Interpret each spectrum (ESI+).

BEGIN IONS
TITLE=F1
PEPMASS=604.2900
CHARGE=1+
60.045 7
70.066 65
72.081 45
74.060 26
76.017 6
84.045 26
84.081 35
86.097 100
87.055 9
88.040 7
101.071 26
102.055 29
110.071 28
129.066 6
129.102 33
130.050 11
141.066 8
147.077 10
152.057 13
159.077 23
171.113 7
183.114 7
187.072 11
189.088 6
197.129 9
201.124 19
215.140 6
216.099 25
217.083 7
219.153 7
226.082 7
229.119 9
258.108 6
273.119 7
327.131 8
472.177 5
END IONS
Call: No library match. Formula: undetermined. Fragments with one fitting formula: 171.113 C8H15N2O2+, 159.077 C6H11N2O3+, 147.077 C5H11N2O3+, 141.066 C6H9N2O2+, 130.050 C5H8NO3+, 129.066 C5H9N2O2+, 110.071 C5H8N3+, 102.055 C4H8NO2+, 101.071 C4H9N2O+, 88.040 C3H6NO2+, 87.055 C3H7N2O+, 86.097 C5H12N+, 84.081 C5H10N+, 84.045 C4H6NO+, 74.060 C3H8NO+, 72.081 C4H10N+, 70.066 C4H8N+, 60.045 C2H6NO+. Often a marker: 110.071 (histidine immonium), 86.097 (leucine or isoleucine immonium), 84.081 (lysine or pipecolate immonium); isomers are possible. Retention 0.7 min.

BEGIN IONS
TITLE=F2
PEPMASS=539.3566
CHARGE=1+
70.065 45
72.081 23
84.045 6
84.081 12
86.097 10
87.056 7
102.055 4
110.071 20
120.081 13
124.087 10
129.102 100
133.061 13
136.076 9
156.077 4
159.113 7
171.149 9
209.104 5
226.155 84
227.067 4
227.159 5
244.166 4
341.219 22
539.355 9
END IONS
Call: C26H47N6O6+; most likely C26H46N6O6 as [M+H]+. No structure assigned. Retention 0.7 min.
Candidates for C26H46N6O6 [M+H]+, with the chance of each: 0.17 CC(C)C(N)C(=O)NC(C(=O)N1CCCC1C(=O)NC(CCCCN)C(=O)N1CCCC1C(=O)O)C(C)C (in silico); 0.83 other
Annotated peaks: 70.065 C4H8N+; 72.081 C4H10N+; 84.045 C4H6NO+; 84.081 C5H10N+; 86.097 C5H12N+; 87.056 C3H7N2O+; 102.055 C4H8NO2+; 110.071 C5H8N3+; 120.081 C8H10N+; 124.087 C6H10N3+; 133.061 C4H9N2O3+; 136.076 C8H10NO+; 156.077 C6H10N3O2+; 159.113 C7H15N2O2+; 171.149 C9H19N2O+; 209.104 C9H13N4O2+; 226.155 C11H20N3O2+; 227.067 C9H11N2O5+; 244.166 C11H22N3O3+; 341.219 C16H29N4O4+ loss of C10H18N2O2; 539.355 C26H47N6O6+ (precursor)

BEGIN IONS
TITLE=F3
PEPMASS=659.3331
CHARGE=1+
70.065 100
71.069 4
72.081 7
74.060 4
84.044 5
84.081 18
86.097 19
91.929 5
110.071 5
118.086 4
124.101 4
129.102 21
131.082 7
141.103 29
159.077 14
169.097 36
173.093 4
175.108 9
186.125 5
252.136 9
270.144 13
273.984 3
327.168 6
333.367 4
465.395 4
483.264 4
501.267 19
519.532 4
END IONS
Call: C27H47N8O11+; most likely C27H46N8O11 as [M+H]+. No structure assigned. Likely class: Polypeptides. Retention 0.8 min.
Annotated peaks: 70.065 C4H8N+; 72.081 C4H10N+; 84.044 C4H6NO+; 84.081 C5H10N+; 86.097 C5H12N+; 110.071 C5H8N3+; 131.082 C5H11N2O2+; 141.103 C7H13N2O+; 159.077 C6H11N2O3+; 169.097 C8H13N2O2+; 173.093 C7H13N2O3+; 175.108 C7H15N2O3+; 186.125 C8H16N3O2+; 270.144 C12H20N3O4+; 501.267 C21H37N6O8+ loss of C6H10N2O3

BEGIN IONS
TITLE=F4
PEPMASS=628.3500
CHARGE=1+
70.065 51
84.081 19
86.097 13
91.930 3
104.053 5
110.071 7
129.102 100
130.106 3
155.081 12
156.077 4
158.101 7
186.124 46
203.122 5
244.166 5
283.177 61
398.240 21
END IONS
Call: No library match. Formula: undetermined. Fragments with one fitting formula: 110.071 C5H8N3+, 86.097 C5H12N+, 84.081 C5H10N+, 70.065 C4H8N+. Often a marker: 84.081 (lysine or pipecolate immonium), 70.065 (proline immonium); isomers are possible. Retention 0.8 min.

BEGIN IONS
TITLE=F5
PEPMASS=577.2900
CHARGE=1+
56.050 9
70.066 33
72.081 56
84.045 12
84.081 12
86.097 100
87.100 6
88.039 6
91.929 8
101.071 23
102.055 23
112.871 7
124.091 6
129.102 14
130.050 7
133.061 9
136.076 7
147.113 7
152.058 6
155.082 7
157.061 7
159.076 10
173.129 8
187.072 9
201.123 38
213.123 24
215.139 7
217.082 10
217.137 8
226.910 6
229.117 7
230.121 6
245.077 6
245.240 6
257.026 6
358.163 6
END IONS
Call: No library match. Formula candidates: C33H41N2O7+ 0.11. Fragments with one fitting formula: 173.129 C8H17N2O2+, 159.076 C6H11N2O3+, 157.061 C6H9N2O3+, 155.082 C7H11N2O2+, 147.113 C6H15N2O2+, 136.076 C8H10NO+, 130.050 C5H8NO3+, 102.055 C4H8NO2+, 101.071 C4H9N2O+, 88.039 C3H6NO2+, 86.097 C5H12N+, 84.081 C5H10N+, 84.045 C4H6NO+, 72.081 C4H10N+, 70.066 C4H8N+. Often a marker: 86.097 (leucine or isoleucine immonium), 70.066 (proline immonium); isomers are possible. Retention 0.8 min.

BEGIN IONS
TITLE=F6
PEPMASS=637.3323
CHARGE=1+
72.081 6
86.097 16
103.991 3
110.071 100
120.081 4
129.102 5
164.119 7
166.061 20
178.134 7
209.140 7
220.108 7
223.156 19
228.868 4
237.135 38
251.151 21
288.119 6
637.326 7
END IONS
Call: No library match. Formula: undetermined. Fragments with one fitting formula: 110.071 C5H8N3+, 86.097 C5H12N+, 72.081 C4H10N+. Often a marker: 110.071 (histidine immonium), 86.097 (leucine or isoleucine immonium); isomers are possible. Retention 1.4 min.

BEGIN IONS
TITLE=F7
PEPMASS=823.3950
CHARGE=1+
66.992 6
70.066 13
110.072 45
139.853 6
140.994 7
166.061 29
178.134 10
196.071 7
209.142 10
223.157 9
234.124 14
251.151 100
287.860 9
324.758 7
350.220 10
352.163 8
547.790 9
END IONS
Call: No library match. Formula: undetermined. Fragments with one fitting formula: 110.072 C5H8N3+, 70.066 C4H8N+. Often a marker: 110.072 (histidine immonium); isomers are possible. Retention 1.5 min.

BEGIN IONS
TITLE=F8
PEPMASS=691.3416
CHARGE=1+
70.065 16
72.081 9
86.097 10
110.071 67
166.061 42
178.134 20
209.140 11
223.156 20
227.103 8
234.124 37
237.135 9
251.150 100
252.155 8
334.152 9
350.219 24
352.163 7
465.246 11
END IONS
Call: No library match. Formula: undetermined. Fragments with one fitting formula: 110.071 C5H8N3+, 86.097 C5H12N+, 72.081 C4H10N+, 70.065 C4H8N+. Often a marker: 110.071 (histidine immonium), 70.065 (proline immonium); isomers are possible. Retention 1.5 min.

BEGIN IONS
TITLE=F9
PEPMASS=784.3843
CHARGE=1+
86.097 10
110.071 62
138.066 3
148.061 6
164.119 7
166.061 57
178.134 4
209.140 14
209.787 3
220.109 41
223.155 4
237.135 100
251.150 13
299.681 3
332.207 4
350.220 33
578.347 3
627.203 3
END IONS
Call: Best ion formula, uncertain: C33H54N9O13+. Retention 1.5 min.
Annotated peaks: 86.097 C5H12N+; 110.071 C5H8N3+; 148.061 C5H10NO4+; 164.119 C9H14N3+; 166.061 C7H8N3O2+; 178.134 C10H16N3+; 209.140 C10H17N4O+; 220.109 C11H14N3O2+; 237.135 C11H17N4O2+; 251.150 C12H19N4O2+; 350.220 C17H28N5O3+

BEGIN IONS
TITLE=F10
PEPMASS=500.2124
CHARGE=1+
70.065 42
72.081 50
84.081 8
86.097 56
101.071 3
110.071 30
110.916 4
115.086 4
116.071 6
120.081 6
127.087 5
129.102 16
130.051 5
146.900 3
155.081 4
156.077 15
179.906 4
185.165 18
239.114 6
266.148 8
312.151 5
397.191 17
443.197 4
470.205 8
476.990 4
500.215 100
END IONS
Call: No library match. Formula: undetermined. Fragments with one fitting formula: 127.087 C6H11N2O+, 120.081 C8H10N+, 116.071 C5H10NO2+, 115.086 C5H11N2O+, 110.071 C5H8N3+, 101.071 C4H9N2O+, 86.097 C5H12N+, 84.081 C5H10N+, 72.081 C4H10N+, 70.065 C4H8N+. Often a marker: 110.071 (histidine immonium), 86.097 (leucine or isoleucine immonium), 70.065 (proline immonium); isomers are possible. Retention 1.5 min.

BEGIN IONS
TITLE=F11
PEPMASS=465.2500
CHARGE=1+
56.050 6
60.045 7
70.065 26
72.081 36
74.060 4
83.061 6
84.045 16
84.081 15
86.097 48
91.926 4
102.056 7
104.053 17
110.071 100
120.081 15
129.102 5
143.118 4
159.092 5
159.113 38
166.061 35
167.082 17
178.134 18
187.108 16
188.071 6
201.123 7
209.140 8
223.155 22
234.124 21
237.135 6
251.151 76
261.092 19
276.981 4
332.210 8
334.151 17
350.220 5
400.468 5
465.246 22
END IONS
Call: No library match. Formula candidates: C26H33N4O4+ 0.47. Fragments with one fitting formula: 167.082 C8H11N2O2+, 159.113 C7H15N2O2+, 120.081 C8H10N+, 110.071 C5H8N3+, 102.056 C4H8NO2+, 86.097 C5H12N+, 84.081 C5H10N+, 84.045 C4H6NO+, 83.061 C4H7N2+, 72.081 C4H10N+, 70.065 C4H8N+, 60.045 C2H6NO+, 56.050 C3H6N+. Often a marker: 120.081 (phenylalanine immonium), 110.071 (histidine immonium), 86.097 (leucine or isoleucine immonium); isomers are possible. Retention 1.5 min.

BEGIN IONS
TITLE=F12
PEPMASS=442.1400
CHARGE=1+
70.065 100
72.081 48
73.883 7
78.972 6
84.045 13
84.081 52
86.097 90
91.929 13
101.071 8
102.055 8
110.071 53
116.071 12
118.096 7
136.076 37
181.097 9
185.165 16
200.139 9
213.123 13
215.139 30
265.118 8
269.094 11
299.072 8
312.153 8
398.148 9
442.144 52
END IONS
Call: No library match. Formula: undetermined. Fragments with one fitting formula: 136.076 C8H10NO+, 116.071 C5H10NO2+, 110.071 C5H8N3+, 102.055 C4H8NO2+, 101.071 C4H9N2O+, 86.097 C5H12N+, 84.081 C5H10N+, 84.045 C4H6NO+, 72.081 C4H10N+, 70.065 C4H8N+. Often a marker: 136.076 (tyrosine immonium), 110.071 (histidine immonium), 86.097 (leucine or isoleucine immonium); isomers are possible. Retention 1.6 min.

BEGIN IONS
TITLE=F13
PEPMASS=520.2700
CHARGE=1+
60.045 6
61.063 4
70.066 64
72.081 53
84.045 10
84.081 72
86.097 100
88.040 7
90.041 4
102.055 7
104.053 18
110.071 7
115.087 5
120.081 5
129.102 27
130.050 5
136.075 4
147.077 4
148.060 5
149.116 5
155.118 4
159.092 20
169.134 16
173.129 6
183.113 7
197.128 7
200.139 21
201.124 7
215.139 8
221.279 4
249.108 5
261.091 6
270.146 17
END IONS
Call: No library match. Formula: undetermined. Fragments with one fitting formula: 169.134 C9H17N2O+, 159.092 C10H11N2+, 110.071 C5H8N3+, 102.055 C4H8NO2+, 88.040 C3H6NO2+, 86.097 C5H12N+, 84.081 C5H10N+, 84.045 C4H6NO+, 72.081 C4H10N+, 70.066 C4H8N+, 60.045 C2H6NO+. Often a marker: 159.092 (tryptophan immonium), 86.097 (leucine or isoleucine immonium), 84.081 (lysine or pipecolate immonium); isomers are possible. Retention 1.8 min.

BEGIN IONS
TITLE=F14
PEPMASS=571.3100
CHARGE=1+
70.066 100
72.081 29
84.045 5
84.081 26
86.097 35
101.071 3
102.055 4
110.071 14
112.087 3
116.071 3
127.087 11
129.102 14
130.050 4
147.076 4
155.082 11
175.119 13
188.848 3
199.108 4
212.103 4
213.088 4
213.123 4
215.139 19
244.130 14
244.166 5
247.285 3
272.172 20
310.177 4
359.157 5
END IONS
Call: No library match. Formula: undetermined. Fragments with one fitting formula: 155.082 C7H11N2O2+, 127.087 C6H11N2O+, 110.071 C5H8N3+, 86.097 C5H12N+, 84.081 C5H10N+, 72.081 C4H10N+, 70.066 C4H8N+. Often a marker: 86.097 (leucine or isoleucine immonium), 84.081 (lysine or pipecolate immonium), 70.066 (proline immonium); isomers are possible. Retention 1.9 min.

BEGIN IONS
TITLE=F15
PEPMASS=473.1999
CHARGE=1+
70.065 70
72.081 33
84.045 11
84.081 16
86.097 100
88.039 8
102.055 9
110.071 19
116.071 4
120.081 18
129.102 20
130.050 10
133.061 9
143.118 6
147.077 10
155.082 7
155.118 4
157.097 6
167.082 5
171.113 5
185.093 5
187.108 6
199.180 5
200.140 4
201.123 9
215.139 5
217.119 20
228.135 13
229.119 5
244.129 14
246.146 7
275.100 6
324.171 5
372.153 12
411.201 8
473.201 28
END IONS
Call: C21H30N4NaO7+; most likely C21H30N4O7 as [M+Na]+. No structure assigned. Another ion of the same compound would help confirm this. Retention 2.1 min.
Annotated peaks: 70.065 C4H8N+; 72.081 C4H10N+; 84.045 C4H6NO+; 84.081 C5H10N+; 86.097 C5H12N+; 88.039 C3H6NO2+; 102.055 C4H8NO2+; 110.071 C5H8N3+; 116.071 C5H10NO2+; 120.081 C8H10N+; 130.050 C5H8NO3+; 133.061 C4H9N2O3+; 143.118 C7H15N2O+; 147.077 C5H11N2O3+; 155.082 C7H11N2O2+; 155.118 C8H15N2O+; 157.097 C7H13N2O2+; 167.082 C8H11N2O2+; 171.113 C8H15N2O2+; 185.093 C8H13N2O3+; 187.108 C8H15N2O3+; 199.180 C11H23N2O+; 201.123 C9H17N2O3+; 215.139 C10H19N2O3+; 217.119 C9H17N2O4+; 228.135 C10H18N3O3+; 229.119 C10H17N2O4+; 244.129 C10H18N3O4+; 246.146 C10H20N3O4+; 324.171 C19H22N3O2+ loss of C2H8NNaO5; 372.153 C17H23N3NaO5+ loss of C4H7NO2; 411.201 C20H28N4NaO4+ loss of CH2O3; 473.201 C21H30N4NaO7+ (precursor)

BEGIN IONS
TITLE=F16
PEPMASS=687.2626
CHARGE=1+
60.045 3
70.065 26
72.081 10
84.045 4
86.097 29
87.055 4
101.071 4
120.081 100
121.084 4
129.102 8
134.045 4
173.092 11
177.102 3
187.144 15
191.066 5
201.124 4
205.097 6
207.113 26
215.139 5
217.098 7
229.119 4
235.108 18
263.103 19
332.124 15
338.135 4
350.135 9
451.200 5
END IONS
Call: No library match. Formula: undetermined. Fragments with one fitting formula: 173.092 C7H13N2O3+, 120.081 C8H10N+, 86.097 C5H12N+, 72.081 C4H10N+, 70.065 C4H8N+. Often a marker: 120.081 (phenylalanine immonium), 86.097 (leucine or isoleucine immonium), 70.065 (proline immonium); isomers are possible. Retention 2.6 min.

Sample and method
Species: Mus musculus
Mass spectrometer: Q Exactive
Sample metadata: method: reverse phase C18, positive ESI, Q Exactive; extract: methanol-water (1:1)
Dataset: ABX 3D Mouse Plates 1-16
